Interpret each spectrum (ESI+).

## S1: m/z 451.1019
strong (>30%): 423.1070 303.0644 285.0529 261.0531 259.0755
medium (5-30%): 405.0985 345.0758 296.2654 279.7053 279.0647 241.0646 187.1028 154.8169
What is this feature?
Formula candidates: C16H23N2O11S+ (88% of fragment height). Neutral losses: CO to 423.1070. tR 37 s.

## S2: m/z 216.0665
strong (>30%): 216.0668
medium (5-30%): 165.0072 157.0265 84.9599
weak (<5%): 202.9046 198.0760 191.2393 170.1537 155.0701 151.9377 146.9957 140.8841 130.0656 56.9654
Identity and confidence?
Best ion formula, uncertain: C9H11FNO4+. tR 41 s.

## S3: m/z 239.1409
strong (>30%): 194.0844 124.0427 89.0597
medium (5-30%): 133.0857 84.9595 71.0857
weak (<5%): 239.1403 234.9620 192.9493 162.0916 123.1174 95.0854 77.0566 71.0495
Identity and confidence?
Neutral losses: C2H7N to 194.0844. Small ions: 89.0597 C4H9O2+, 71.0857 C5H11+. Possible markers: 89.0597 (polyethylene glycol unit). tR 42 s.

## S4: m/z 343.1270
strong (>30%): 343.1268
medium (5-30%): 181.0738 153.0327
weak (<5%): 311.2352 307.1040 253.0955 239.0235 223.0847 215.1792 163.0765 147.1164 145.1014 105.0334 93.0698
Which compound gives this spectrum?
Best ion formula, uncertain: C16H20N2NaO5+. A better scan would help confirm this. (p = 0.72). tR 42 s.
Peak assignments: 343.1268 C16H20N2NaO5+ (precursor) | 253.0955 C13H14N2NaO2+ (loss of C3H6O3) | 223.0847 C12H12N2NaO+ | 181.0738 C10H10N2Na+ | 147.1164 C11H15+ | 145.1014 C11H13+ | 105.0334 C7H5O+ | 93.0698 C7H9+

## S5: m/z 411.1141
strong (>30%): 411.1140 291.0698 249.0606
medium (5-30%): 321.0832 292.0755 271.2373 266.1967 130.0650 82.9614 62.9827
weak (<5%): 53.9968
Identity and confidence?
Formula candidates: C12H25N2NaO10P+ (74% of fragment height). If right, neutral C12H25N2O10P, [M+Na]+. Assuming C12H25N2NaO10P+: peaks explained: 130.0650 C9H8N+, 53.9968 C2NO+. Neutral losses: C6H10O5 to 249.0606. tR 42 s.

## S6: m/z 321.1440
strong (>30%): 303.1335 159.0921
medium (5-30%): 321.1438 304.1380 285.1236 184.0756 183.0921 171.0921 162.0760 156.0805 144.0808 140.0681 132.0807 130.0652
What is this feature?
Best ion formula, uncertain: C16H21N2O5+. A better scan would help confirm this. (p = 0.74). tR 43 s.
Peak assignments: 321.1438 C16H21N2O5+ (precursor) | 303.1335 C16H19N2O4+ (loss of H2O) | 285.1236 C16H17N2O3+ (loss of 2 H2O) | 184.0756 C12H10NO+ | 183.0921 C12H11N2+ | 171.0921 C11H11N2+ | 162.0760 C6H12NO4+ | 159.0921 C10H11N2+ | 156.0805 C11H10N+ | 144.0808 C10H10N+ | 132.0807 C9H10N+ | 130.0652 C9H8N+

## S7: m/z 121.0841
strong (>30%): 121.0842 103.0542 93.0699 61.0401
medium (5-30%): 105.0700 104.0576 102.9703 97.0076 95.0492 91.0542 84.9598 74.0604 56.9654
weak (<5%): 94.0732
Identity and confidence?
Small ions: 74.0604 C3H8NO+. tR 44 s.

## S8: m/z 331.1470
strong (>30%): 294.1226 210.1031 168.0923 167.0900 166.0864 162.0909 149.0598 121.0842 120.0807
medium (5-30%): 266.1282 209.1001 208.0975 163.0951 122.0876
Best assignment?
Formula candidates: C18H23N2O2S+ (55% of fragment height). Small ions: 120.0807 C8H10N+. Possible markers: 120.0807 (phenylalanine immonium). tR 47 s.

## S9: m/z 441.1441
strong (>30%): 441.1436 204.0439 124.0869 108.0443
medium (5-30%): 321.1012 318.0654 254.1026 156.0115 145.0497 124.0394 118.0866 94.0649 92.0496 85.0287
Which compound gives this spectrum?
Likely Cc1cc(C)nc(NS(=O)(=O)c2ccc(NC3OC(CO)C(O)C(O)C3O)cc2)n1 (C18H24N4O7S, [M+H]+). Likely class: Benzene and substituted derivatives. (p = 0.72). tR 52 s.
Ranked candidates for C18H24N4O7S [M+H]+: 72% Cc1cc(C)nc(NS(=O)(=O)c2ccc(NC3OC(CO)C(O)C(O)C3O)cc2)n1 | 28% other
Peak assignments: 441.1436 C18H25N4O7S+ (precursor) | 318.0654 C12H16NO7S+ | 254.1026 C12H16NO5+ | 156.0115 C6H6NO2S+ | 145.0497 C6H9O4+ | 124.0869 C6H10N3+ | 124.0394 C6H6NO2+ | 118.0866 C5H12NO2+ | 108.0443 C6H6NO+ | 94.0649 C6H8N+ | 92.0496 C6H6N+ | 85.0287 C4H5O2+

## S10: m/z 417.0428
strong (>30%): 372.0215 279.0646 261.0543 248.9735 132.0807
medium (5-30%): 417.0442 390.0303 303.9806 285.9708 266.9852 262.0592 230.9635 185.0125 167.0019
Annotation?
Neutral losses: CH3NO to 372.0215. Small ions: 132.0807 C9H10N+. tR 54 s.

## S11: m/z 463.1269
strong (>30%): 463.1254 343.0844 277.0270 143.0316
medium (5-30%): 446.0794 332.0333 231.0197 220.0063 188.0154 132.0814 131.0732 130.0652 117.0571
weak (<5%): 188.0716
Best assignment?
Tentatively Cc1cc(C)nc(NS(=O)(=O)c2ccc(NC3OC(CO)C(O)C(O)C3O)cc2)n1 (C18H24N4O7S, [M+Na]+). Likely class: Benzene and substituted derivatives. This ion alone may not settle the call. (p = 0.58). tR 55 s.
Peak assignments: 463.1254 C18H24N4NaO7S+ (precursor) | 277.0270 C12H9N2O4S+ | 220.0063 C10H6NO3S+ | 143.0316 C4H8NaO4+ | 132.0814 C9H10N+ | 131.0732 C9H9N+• | 130.0652 C9H8N+ | 117.0571 C8H7N+•

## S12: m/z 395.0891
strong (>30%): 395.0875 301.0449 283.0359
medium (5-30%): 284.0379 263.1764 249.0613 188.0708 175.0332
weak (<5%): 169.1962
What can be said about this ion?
Formula candidates: C17H19N2O7S+ (86% of fragment height). tR 59 s.

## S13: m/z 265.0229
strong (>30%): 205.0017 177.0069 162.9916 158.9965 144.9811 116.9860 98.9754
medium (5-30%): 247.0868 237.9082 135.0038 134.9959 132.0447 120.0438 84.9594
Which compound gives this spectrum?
Reads as calcium adduct ion (CaC7H13O8+). (p = 0.92). tR 66 s.

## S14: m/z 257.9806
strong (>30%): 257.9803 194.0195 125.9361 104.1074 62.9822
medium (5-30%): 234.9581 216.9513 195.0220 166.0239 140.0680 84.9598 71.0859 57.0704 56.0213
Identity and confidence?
Small ions: 57.0704 C4H9+. tR 69 s.

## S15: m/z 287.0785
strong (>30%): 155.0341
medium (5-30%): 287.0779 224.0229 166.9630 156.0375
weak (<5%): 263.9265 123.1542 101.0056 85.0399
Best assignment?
Best ion formula, uncertain: C16H12N2NaO2+. This ion alone may not settle the call. (p = 0.88). tR 72 s.
Peak assignments: 287.0779 C16H12N2NaO2+ (precursor) | 155.0341 C8H6NNaO+•
